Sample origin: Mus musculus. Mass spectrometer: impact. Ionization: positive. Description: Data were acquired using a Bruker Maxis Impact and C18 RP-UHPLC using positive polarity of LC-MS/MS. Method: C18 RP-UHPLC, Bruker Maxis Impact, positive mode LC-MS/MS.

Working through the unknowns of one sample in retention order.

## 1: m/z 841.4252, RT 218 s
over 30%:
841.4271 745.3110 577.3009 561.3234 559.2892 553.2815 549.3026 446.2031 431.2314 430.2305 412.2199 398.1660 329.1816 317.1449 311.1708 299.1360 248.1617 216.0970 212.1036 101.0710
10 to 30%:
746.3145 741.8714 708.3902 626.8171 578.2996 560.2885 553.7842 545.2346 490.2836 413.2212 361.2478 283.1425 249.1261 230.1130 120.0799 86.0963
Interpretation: Fragments with one fitting formula: 101.0710 C4H9N2O+, 86.0963 C5H12N+. Possible markers: 86.0963 (leucine or isoleucine immonium). No formula scored well. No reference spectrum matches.

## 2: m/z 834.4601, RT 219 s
over 30%:
522.2603 521.2595 340.1873 227.1027
10 to 30%:
834.4547 [C40H64N7O12+ precursor] 653.3798 623.3132 [C31H47N2O11+] 622.3086 [C29H44N5O10+] 328.1519 314.2090 295.1658 228.1064 213.1603 [C11H21N2O2+] 199.1080 [C9H15N2O3+] 182.0811 [C9H12NO3+]
up to 10%:
817.4498 816.4548 [C40H62N7O11+] 635.3674 540.3024 523.2657 503.2468 441.2365 439.2553 423.2263 342.1996 341.1932 312.1926 310.1398 244.1288 243.1351 229.1562 [C11H21N2O3+] 229.1180 215.1397 [C10H19N2O3+] 201.1215 185.1663 86.0973 [C5H12N+]
Interpretation: Best ion formula, uncertain: C40H64N7O12+.

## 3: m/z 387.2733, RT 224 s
over 30%:
205.1315 [C10H18N2NaO+] 165.0903 [C10H13O2+]
10 to 30%:
178.1200 [C9H17NNaO+] 166.0946 120.0798
up to 10%:
317.1541 317.1201 261.1485 234.0792 208.0932 136.0737 [C6H11NNaO+] 126.0227 110.0714 [C5H8N3+]
Interpretation: Composition C20H36N4NaO2+; not identified further. This scan alone may not settle the call.
